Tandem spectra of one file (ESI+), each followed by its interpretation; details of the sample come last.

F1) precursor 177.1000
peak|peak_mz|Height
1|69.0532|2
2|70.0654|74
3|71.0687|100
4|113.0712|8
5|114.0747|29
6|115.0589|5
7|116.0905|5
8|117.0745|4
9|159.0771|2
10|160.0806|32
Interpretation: No confident formula. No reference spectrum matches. The spectrum may be mixed. Observed at 764 s. Energy setting: 53.

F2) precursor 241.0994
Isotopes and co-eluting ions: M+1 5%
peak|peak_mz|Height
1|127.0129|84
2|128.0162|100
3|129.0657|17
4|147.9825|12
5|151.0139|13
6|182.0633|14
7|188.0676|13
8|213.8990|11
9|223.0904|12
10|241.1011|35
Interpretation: Precursor loses H2O to 223.0904. No confident formula. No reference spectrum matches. Observed at 810 s. Energy setting: 53.

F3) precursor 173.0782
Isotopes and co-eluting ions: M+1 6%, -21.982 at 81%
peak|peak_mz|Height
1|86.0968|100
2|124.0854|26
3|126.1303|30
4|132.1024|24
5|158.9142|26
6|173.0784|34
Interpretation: No confident formula. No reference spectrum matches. Observed at 1127 s. Energy setting: 53.

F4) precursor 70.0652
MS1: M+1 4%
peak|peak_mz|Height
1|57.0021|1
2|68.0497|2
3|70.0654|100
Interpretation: Ion formula C4H8N+; adduct and structure open. Possibly formed in the source. Observed at 633 s. Energy setting: 53.

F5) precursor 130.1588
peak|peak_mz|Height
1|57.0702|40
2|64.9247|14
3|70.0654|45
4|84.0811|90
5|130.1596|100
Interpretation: Ion formula C8H20N+; adduct and structure open. The spectrum may be mixed. Observed at 1321 s. Energy setting: 53.

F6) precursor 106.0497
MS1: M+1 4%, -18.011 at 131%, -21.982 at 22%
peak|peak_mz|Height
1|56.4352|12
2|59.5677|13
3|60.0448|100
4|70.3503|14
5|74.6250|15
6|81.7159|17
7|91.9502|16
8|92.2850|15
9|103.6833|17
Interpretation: Ion formula C3H8NO3+; adduct and structure open. This scan alone may not settle the call. Much of the strong signal is not assigned to this ion. Observed at 827 s. Energy setting: 53.

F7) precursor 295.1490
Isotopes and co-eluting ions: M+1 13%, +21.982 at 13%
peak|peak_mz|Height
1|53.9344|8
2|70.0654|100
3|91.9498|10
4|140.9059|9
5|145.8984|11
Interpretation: Formula candidates: C11H23N2O7+ (score 0.30, explains 45%). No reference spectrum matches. Observed at 1081 s. Energy setting: 53.

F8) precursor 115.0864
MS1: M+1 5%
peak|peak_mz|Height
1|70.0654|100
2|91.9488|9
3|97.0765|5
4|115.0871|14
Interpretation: Ion formula C5H11N2O+; adduct and structure open. Likely class: Carboxylic acids and derivatives. Confidence 1.00. Observed at 591 s. Energy setting: 53.
Candidates, with the chance of each: Ornithine, NCCCC(N)C(=O)O as [M+H-H2O]+ (30%); prolinamide, NC(=O)C1CCCN1 as [M+H]+ (9%); 3-aminopiperidin-2-one, NC1CCCNC1=O as [M+H]+ (5%); none of these (56%)
Assigned peaks: 70.0654 C4H8N+; 97.0765 C5H9N2+; 115.0871 C5H11N2O+ (precursor)

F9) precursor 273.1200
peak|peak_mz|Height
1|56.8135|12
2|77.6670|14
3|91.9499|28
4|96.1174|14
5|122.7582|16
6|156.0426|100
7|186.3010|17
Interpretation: Ion formula probably C13H18N2NaO3+. Much of the strong signal is not assigned to this ion. Observed at 610 s. Energy setting: 53.

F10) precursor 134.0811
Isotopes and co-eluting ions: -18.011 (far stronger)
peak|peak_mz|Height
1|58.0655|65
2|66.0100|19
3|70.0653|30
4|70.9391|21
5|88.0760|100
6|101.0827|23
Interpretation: C5H12NO3+; most likely C5H11NO3 as [M+H]+. No structure assigned. Confidence 0.89. Observed at 662 s. Energy setting: 53.
Candidates for C5H11NO3 [M+H]+, with the chance of each: 3-(dimethylamino)-2-hydroxypropanoic acid, CN(C)CC(O)C(=O)O (7%); O-methyl-threonine, COC(C)C(N)C(=O)O (6%); 2-(hydroxymethylamino)butanoic acid, CCC(NCO)C(=O)O (5%); none of these (82%)
Assigned peaks: 58.0655 C3H8N+; 66.0100 C4H2O+•; 70.0653 C4H8N+; 88.0760 C4H10NO+

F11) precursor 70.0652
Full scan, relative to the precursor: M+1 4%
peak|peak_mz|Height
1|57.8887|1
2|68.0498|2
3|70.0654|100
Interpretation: Ion formula C4H8N+; adduct and structure open. Possibly formed in the source. Observed at 810 s. Energy setting: 53.

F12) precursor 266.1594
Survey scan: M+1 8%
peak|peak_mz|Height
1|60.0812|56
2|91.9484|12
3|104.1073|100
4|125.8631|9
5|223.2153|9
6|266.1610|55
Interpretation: [M]+ of C11H24NO6; a weak lead is C[N+](C)(C)CCOC1OC(CO)C(O)C(O)C1O or something close to it. Confidence 0.51. Observed at 811 s. Energy setting: 53.
Candidates for C11H24NO6 [M]+, with the chance of each: C[N+](C)(C)CCOC1OC(CO)C(O)C(O)C1O (45%); C[N+](C)(C)CCOCC1OC(O)C(O)C(O)C1O (5%); none of these (50%)
Assigned peaks: 60.0812 C3H10N+; 104.1073 C5H14NO+; 266.1610 C11H24NO6+ (precursor)

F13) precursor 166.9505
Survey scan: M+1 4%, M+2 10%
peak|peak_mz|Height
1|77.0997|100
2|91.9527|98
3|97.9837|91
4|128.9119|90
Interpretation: Likely inorganic or metal-containing ion. Confidence 0.65. Observed at 640 s. Energy setting: 53.

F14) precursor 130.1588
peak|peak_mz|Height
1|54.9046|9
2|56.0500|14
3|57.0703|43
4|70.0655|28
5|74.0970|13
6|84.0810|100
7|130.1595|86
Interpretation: Ion formula probably C8H20N+. The spectrum may be mixed. Observed at 1159 s. Energy setting: 53.

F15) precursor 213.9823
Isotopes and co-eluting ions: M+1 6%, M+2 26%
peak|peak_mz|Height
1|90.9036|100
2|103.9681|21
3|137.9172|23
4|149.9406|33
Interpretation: Likely inorganic or metal-containing ion. Confidence 0.65. Observed at 594 s. Energy setting: 53.

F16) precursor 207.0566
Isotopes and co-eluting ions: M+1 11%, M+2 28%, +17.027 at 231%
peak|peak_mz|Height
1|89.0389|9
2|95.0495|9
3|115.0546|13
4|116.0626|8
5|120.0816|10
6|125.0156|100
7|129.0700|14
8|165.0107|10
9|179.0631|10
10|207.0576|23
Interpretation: Precursor loses C3H6 to 165.0107. Formula candidates: C12H12ClO+ (score 0.87, explains 93%); C11H12O2P+ (score 0.13, explains 88%). Under C12H12ClO+: assigned ions: 179.0631 C11H12Cl+, 165.0107 C9H6ClO+, 129.0700 C10H9+, 125.0156 C7H6Cl+, 115.0546 C9H7+, 95.0495 C6H7O+, 89.0389 C7H5+. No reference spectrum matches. Observed at 1093 s. Energy setting: 53.

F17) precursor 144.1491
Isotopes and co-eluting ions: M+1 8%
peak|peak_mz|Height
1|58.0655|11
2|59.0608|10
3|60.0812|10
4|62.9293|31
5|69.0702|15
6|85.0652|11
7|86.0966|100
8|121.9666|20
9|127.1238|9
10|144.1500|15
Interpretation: C7H18N3+; most likely C7H17N3 as [M+H]+. No structure assigned. Likely class: Organonitrogen compounds. Confidence 0.82. Observed at 1034 s. Energy setting: 53.
Candidates for C7H17N3 [M+H]+, with the chance of each: N'-(5-aminopentyl)ethanimidamide, CC(=N)NCCCCCN (in silico) (7%); N-(5-aminopentyl)-N'-methylmethanimidamide, CN=CNCCCCCN (4%); none of these (89%)
Assigned peaks: 58.0655 C3H8N+; 59.0608 C2H7N2+; 60.0812 C3H10N+; 69.0702 C5H9+; 86.0966 C5H12N+; 127.1238 C7H15N2+; 144.1500 C7H18N3+ (precursor)

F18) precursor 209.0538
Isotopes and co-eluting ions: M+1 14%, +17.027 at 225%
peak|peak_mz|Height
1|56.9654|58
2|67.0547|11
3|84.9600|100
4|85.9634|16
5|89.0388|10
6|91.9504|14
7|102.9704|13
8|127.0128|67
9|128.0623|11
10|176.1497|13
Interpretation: Ion formula probably C12H12ClO+. The selected precursor is its M+2 isotope peak. Observed at 1249 s. Energy setting: 53.

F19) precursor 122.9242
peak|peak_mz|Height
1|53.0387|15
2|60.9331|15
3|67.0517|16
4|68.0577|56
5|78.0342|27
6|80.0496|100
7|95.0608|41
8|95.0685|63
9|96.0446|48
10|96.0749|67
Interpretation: No confident formula. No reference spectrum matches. The spectrum may be mixed. Observed at 626 s. Energy setting: 53.

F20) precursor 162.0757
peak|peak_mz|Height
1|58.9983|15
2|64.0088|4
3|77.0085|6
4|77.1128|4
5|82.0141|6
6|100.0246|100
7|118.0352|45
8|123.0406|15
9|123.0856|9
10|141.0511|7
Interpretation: Ion formula C6H12NO4+; adduct and structure open. This scan alone may not settle the call. Much of the strong signal is not assigned to this ion. The spectrum may be mixed. Observed at 883 s. Energy setting: 53.

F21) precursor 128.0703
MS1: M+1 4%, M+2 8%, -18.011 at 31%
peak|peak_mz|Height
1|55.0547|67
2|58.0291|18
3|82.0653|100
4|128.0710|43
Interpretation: C6H10NO2+; most likely C6H9NO2 as [M+H]+. No structure assigned. Confidence 0.73. Observed at 1341 s. Energy setting: 53.
Candidates for C6H9NO2 [M+H]+, with the chance of each: 2,3,4,5-tetrahydropyridine-2-carboxylic acid, O=C(O)C1CCCC=N1 (12%); 4-Methylene-proline, C=C1CNC(C(=O)O)C1 (7%); 3-azabicyclo[3.1.0]hexane-2-carboxylic acid, O=C(O)C1NCC2CC21 (5%); Baikiain, O=C(O)C1CC=CCN1 (3%); none of these (73%)
Assigned peaks: 55.0547 C4H7+; 58.0291 C2H4NO+; 82.0653 C5H8N+; 128.0710 C6H10NO2+ (precursor)

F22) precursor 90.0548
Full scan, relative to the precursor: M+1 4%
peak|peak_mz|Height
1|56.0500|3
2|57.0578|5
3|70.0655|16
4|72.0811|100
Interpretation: Ion formula C3H8NO2+; adduct and structure open. Much of the strong signal is not assigned to this ion. Observed at 1192 s. Energy setting: 53.

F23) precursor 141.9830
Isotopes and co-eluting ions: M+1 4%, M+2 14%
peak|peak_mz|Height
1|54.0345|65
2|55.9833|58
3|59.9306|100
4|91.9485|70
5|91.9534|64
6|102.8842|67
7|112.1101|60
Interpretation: Likely inorganic or metal-containing ion. Confidence 0.65. Observed at 1334 s. Energy setting: 53.

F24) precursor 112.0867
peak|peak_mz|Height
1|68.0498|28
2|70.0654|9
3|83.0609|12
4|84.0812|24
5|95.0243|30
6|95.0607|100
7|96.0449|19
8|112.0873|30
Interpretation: C5H10N3+; most likely C5H9N3 as [M+H]+. No structure assigned. Confidence 0.85. The spectrum may be mixed. Observed at 1147 s. Energy setting: 53.
Candidates for C5H9N3 [M+H]+, with the chance of each: Histamine, NCCc1c[nH]cn1 (31%); 2,5-dihydropyrrole-1-carboximidamide, N=C(N)N1CC=CC1 (13%); none of these (56%)
Assigned peaks: 68.0498 C4H6N+; 70.0654 C4H8N+; 83.0609 C4H7N2+; 95.0607 C5H7N2+; 112.0873 C5H10N3+ (precursor)

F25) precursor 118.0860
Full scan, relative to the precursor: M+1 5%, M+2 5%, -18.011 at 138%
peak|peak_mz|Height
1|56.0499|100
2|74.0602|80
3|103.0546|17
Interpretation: Ion formula C5H12NO2+; adduct and structure open. Possibly formed in the source. Confidence 0.99. Observed at 847 s. Energy setting: 53.
Assigned peaks: 56.0499 C3H6N+; 74.0602 C3H8NO+

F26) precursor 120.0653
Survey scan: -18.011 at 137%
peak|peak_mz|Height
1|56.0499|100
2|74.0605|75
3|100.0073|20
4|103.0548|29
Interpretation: C4H10NO3+; most likely C4H9NO3 as [M+H]+. No structure assigned. Likely class: Carboxylic acids and derivatives. Confidence 0.88. Observed at 1176 s. Energy setting: 53.
Candidates for C4H9NO3 [M+H]+, with the chance of each: N-Methylserine, CNC(CO)C(=O)O (12%); threonine, CC(O)C(N)C(=O)O (7%); none of these (81%)
Assigned peaks: 56.0499 C3H6N+; 74.0605 C3H8NO+

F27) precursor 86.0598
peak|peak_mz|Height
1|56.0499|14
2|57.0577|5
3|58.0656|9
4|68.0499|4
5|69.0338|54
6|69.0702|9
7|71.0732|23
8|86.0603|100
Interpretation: Ion formula probably C4H8NO+. Confidence 0.88. Observed at 627 s. Energy setting: 53.
Candidates for C4H9NO2 [M+H-H2O]+, with the chance of each: gamma-Aminobutyric acid, NCCCC(=O)O (30%); none of these (70%)
Assigned peaks: 56.0499 C3H6N+; 58.0656 C3H8N+; 68.0499 C4H6N+; 69.0338 C4H5O+; 86.0603 C4H8NO+ (precursor)

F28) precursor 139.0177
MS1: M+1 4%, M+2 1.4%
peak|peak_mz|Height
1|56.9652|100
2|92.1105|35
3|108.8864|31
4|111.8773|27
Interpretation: Likely inorganic or metal-containing ion. Confidence 0.65. Observed at 1236 s. Energy setting: 53.

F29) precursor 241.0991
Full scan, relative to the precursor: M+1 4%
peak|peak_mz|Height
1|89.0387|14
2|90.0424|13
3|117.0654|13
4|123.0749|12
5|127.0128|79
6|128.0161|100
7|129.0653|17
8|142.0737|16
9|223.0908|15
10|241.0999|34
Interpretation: Precursor loses H2O to 223.0908. No confident formula. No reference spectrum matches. Observed at 949 s. Energy setting: 53.

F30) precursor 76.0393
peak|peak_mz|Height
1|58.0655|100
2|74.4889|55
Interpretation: Ion formula probably C2H6NO2+. This scan alone may not settle the call. Much of the strong signal is not assigned to this ion. Observed at 1176 s. Energy setting: 53.

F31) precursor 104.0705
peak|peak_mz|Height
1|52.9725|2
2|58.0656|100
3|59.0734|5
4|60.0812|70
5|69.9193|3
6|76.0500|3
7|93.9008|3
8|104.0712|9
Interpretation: C4H10NO2+; most likely C4H9NO2 as [M+H]+. No structure assigned. Confidence 0.73. The spectrum may be mixed. Observed at 814 s. Energy setting: 53.
Assigned peaks: 58.0656 C3H8N+; 60.0812 C3H10N+; 104.0712 C4H10NO2+ (precursor)

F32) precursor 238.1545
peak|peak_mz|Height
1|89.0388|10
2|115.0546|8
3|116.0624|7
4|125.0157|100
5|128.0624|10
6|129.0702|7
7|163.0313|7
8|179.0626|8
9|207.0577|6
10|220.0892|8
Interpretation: No confident formula. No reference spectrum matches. The spectrum may be mixed. Observed at 810 s. Energy setting: 53.

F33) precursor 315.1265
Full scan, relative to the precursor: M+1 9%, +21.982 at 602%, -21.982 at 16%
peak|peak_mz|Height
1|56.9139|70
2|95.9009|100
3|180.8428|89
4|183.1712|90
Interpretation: Ion formula C10H20N4NaO6+; adduct and structure open. Another ion of the same compound would help confirm this. Much of the strong signal is not assigned to this ion. Observed at 724 s. Energy setting: 53.

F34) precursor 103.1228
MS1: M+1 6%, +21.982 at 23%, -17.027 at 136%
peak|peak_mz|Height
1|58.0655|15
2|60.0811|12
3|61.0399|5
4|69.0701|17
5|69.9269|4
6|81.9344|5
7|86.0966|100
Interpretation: Likely Cadaverine, NCCCCCN (C5H14N2, [M+H]+). Likely class: Organonitrogen compounds. Confidence 0.74. Observed at 1186 s. Energy setting: 53.
Candidates for C5H14N2 [M+H]+, with the chance of each: Cadaverine, NCCCCCN (74%); none of these (26%)
Assigned peaks: 58.0655 C3H8N+; 60.0811 C3H10N+; 86.0966 C5H12N+

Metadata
Sample origin: Rattus norvegicus
Instrument: Thermo Q Exactive Orbitrap
Sample: time: 3 weeks treatment; treatment: vehicle (saline); material: serum; health: control (group housed); group: Control; chromatography: HILIC; SeQuant ZIC-HILIC (150 x 2.1mm,5um)
Data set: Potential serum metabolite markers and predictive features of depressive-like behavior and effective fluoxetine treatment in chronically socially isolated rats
